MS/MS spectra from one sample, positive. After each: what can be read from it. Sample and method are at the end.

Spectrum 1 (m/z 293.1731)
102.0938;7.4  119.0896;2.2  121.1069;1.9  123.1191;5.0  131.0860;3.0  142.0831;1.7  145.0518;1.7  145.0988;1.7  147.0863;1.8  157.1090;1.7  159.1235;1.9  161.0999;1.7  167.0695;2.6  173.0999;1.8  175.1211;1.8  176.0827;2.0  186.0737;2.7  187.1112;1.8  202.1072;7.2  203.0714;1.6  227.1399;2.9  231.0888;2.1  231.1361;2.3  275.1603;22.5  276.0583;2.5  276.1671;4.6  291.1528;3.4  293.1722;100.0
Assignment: Ion formula probably C15H26NaO4+. A better scan would help confirm this. RT = 2.8 min

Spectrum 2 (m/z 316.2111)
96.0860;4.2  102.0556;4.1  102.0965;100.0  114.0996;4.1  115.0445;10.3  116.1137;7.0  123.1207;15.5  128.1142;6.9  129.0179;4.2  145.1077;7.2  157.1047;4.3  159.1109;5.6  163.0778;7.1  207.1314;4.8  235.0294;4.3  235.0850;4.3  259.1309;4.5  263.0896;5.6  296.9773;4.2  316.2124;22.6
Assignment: Ion formula probably C16H30NO5+. A better scan would help confirm this. Much of the strong signal is not assigned to this ion. RT = 2.3 min

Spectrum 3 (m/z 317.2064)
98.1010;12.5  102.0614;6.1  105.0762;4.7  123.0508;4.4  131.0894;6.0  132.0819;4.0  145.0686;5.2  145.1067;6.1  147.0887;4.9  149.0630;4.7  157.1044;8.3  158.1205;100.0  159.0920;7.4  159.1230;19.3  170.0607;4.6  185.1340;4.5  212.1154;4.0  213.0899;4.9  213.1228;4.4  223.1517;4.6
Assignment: Composition C15H29N2O5+; not identified further. A better scan would help confirm this. Much of the strong signal is not assigned to this ion. RT = 3.1 min

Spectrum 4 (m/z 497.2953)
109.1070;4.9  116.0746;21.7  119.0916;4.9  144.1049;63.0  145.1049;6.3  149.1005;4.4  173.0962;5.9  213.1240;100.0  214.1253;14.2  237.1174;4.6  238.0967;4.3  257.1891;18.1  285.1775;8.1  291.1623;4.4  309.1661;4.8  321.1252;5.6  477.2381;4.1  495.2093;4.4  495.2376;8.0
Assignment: Ion C24H41N4O7+, likely [M+H]+ of C24H40N4O7; structure open. Likely class: Polypeptides. RT = 3.0 min.
Assigned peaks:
  m/z 309.1661 C12H25N2O7+
  m/z 291.1623 C17H23O4+
  m/z 285.1775 C9H25N4O6+
  m/z 257.1891 C13H25N2O3+
  m/z 213.1240 C10H17N2O3+
  m/z 173.0962 C12H13O+

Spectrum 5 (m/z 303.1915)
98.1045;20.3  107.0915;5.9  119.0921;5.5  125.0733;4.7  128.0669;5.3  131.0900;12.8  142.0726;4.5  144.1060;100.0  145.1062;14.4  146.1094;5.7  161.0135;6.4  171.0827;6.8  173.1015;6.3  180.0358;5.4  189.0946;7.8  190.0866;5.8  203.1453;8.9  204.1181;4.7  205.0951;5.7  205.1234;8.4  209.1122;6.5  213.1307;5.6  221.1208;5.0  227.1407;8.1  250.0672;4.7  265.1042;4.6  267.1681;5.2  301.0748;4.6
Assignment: Ion formula probably C14H27N2O5+. Much of the strong signal is not assigned to this ion. RT = 2.4 min

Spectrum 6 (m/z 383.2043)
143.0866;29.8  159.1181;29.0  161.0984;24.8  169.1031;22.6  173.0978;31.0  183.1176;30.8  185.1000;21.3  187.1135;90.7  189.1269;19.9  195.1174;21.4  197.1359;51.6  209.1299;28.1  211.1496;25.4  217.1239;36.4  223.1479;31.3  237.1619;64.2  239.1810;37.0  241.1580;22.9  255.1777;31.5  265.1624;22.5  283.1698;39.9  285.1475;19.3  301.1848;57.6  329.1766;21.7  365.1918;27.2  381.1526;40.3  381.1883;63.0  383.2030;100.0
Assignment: Precursor loses 3 H2O to 329.1766. By mass alone: 169.1031 C13H13+, 159.1181 C12H15+, 143.0866 C11H11+. RT = 2.9 min

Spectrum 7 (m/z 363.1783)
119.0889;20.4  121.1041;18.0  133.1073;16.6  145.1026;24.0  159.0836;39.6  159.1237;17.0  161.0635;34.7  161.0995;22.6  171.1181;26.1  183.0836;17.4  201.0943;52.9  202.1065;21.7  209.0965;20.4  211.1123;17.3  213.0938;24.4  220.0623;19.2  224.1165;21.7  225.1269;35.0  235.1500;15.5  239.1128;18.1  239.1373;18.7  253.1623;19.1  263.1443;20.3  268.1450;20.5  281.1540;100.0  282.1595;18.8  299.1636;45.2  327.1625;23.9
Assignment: Ion C20H27O6+, likely [M+H]+ of C20H26O6; structure open. RT = 3.0 min

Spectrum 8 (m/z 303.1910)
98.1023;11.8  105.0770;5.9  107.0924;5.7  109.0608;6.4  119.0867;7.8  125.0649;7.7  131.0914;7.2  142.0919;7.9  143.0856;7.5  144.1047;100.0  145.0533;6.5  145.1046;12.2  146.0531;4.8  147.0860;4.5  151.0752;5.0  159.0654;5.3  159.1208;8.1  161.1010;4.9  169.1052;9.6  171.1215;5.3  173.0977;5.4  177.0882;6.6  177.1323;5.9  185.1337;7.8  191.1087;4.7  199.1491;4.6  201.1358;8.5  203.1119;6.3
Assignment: Ion formula probably C14H27N2O5+. A better scan would help confirm this. Much of the strong signal is not assigned to this ion. RT = 2.8 min

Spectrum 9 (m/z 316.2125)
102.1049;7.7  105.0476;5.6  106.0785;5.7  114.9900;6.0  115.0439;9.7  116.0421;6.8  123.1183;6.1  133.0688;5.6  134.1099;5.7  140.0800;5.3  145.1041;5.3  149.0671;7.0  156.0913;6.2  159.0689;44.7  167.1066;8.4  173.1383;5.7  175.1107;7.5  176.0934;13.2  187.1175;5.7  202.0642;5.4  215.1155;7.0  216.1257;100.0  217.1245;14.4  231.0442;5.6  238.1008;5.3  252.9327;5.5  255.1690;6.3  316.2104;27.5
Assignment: Composition C16H30NO5+; not identified further. A better scan would help confirm this. Much of the strong signal is not assigned to this ion. RT = 1.5 min

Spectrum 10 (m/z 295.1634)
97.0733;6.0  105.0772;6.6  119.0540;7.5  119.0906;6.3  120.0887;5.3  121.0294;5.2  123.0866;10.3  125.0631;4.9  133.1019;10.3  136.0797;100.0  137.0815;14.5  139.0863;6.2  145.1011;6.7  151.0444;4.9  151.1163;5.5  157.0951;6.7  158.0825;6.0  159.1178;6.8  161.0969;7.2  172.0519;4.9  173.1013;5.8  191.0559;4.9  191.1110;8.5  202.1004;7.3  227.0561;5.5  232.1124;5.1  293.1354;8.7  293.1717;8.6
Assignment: Ion C15H23N2O4+, likely [M+H]+ of C15H22N2O4; structure open. Much of the strong signal is not assigned to this ion. RT = 2.1 min

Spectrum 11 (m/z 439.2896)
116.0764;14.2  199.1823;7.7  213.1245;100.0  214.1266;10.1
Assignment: [M+H]+ of C22H38N4O5; a weak lead is CCC(C)C(N)C(=O)NC(CC(C)C)C(=O)N1CCCC1C(=O)N1CCCC1C(=O)O or something close to it. Likely class: Polypeptides. RT = 2.8 min.
Ranked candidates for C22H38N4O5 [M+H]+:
  CCC(C)C(N)C(=O)NC(CC(C)C)C(=O)N1CCCC1C(=O)N1CCCC1C(=O)O, p=6%
  CCC(C)C(NC(=O)C(N)CC(C)C)C(=O)N1CCCC1C(=O)N1CCCC1C(=O)O (in silico), p=3%
  CC(C)CC(N)C(=O)NC(CC(C)C)C(=O)N1CCCC1C(=O)N1CCCC1C(=O)O (in silico), p=3%
  other, p=88%
Assigned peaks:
  m/z 213.1245 C10H17N2O3+
  m/z 199.1823 C11H23N2O+

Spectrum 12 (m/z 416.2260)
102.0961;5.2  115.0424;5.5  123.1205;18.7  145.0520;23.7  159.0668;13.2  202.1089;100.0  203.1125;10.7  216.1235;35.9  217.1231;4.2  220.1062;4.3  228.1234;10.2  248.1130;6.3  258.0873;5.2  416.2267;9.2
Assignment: Ion C20H34NO8+, likely [M+H]+ of C20H33NO8; structure open. A better scan would help confirm this. RT = 2.9 min.
Assigned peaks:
  m/z 416.2267 C20H34NO8+ (precursor)
  m/z 248.1130 C10H18NO6+
  m/z 228.1234 C11H18NO4+
  m/z 217.1231 C14H17O2+
  m/z 216.1235 C10H18NO4+
  m/z 202.1089 C9H16NO4+
  m/z 159.0668 C7H11O4+
  m/z 145.0520 C9H7NO+•

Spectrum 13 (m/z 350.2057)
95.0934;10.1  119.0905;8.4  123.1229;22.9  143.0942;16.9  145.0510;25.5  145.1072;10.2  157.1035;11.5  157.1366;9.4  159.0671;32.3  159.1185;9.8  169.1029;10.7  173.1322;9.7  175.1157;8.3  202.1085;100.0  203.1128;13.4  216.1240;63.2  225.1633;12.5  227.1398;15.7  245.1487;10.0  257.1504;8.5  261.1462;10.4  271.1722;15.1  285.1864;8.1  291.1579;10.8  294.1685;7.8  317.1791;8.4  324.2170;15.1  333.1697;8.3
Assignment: Ion formula probably C18H28N3O4+. A better scan would help confirm this. RT = 3.1 min.
Assigned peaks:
  m/z 291.1579 C15H21N3O3+•
  m/z 257.1504 C12H21N2O4+ (C6H7N lost)
  m/z 227.1398 C11H19N2O3+
  m/z 216.1240 C10H18NO4+
  m/z 202.1085 C9H16NO4+
  m/z 173.1322 C13H17+
  m/z 169.1029 C13H13+
  m/z 159.1185 C12H15+
  m/z 159.0671 C7H11O4+
  m/z 145.0510 C6H9O4+

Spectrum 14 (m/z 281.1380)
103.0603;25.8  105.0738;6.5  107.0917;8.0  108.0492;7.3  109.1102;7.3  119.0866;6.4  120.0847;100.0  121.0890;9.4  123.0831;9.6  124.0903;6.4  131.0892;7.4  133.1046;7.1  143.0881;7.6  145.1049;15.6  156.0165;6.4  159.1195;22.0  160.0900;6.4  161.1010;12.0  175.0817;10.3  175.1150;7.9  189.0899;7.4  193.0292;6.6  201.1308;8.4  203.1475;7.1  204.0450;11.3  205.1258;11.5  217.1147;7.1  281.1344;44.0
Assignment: Ion formula probably C15H21O5+. A better scan would help confirm this. Much of the strong signal is not assigned to this ion. RT = 2.7 min

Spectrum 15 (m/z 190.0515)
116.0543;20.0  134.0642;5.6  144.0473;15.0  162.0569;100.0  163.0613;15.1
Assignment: Composition C7H12NO3S+; not identified further. A better scan would help confirm this. RT = 1.3 min

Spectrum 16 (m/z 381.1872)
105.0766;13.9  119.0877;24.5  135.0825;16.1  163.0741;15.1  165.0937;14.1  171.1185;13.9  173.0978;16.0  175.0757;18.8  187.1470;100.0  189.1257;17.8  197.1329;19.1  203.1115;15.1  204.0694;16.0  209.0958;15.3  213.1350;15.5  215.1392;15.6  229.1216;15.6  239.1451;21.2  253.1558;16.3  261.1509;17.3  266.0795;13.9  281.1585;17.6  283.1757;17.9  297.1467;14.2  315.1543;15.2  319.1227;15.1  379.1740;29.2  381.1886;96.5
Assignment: By mass alone: 171.1185 C13H15+. RT = 3.0 min

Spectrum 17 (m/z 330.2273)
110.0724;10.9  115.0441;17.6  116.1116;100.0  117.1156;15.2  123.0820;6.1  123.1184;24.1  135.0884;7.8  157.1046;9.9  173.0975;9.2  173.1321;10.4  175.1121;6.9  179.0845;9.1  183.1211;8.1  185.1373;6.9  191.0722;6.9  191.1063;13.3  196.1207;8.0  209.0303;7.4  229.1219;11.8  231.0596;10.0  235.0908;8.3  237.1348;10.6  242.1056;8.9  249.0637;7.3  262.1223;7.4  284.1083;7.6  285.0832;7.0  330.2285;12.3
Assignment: Composition C17H32NO5+; not identified further. A better scan would help confirm this. Much of the strong signal is not assigned to this ion. RT = 2.8 min

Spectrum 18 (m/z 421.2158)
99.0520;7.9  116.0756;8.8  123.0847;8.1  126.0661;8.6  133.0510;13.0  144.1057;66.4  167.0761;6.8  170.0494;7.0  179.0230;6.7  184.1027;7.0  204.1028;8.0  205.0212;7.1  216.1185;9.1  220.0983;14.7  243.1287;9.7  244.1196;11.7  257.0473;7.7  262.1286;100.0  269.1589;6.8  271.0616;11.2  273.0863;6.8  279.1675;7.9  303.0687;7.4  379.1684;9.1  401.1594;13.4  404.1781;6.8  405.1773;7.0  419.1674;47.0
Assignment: By mass alone: 126.0661 C5H8N3O+. RT = 2.7 min

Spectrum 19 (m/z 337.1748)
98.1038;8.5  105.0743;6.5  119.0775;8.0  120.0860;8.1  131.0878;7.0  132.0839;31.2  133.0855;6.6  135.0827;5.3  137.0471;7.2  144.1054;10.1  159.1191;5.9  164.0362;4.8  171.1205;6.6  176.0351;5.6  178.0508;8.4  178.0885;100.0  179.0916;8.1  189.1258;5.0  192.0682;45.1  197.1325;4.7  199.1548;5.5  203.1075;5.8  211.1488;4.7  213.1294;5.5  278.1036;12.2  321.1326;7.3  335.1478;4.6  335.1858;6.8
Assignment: Composition C17H25N2O5+; not identified further. A better scan would help confirm this. Much of the strong signal is not assigned to this ion. RT = 2.9 min

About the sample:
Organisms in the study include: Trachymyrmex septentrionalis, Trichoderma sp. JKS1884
Mass spectrometer: maXis
Material: fungus garden
Time: day 4
Treatment: untreated (dry)
Extract: dichloromethane:methanol 2:1
Title: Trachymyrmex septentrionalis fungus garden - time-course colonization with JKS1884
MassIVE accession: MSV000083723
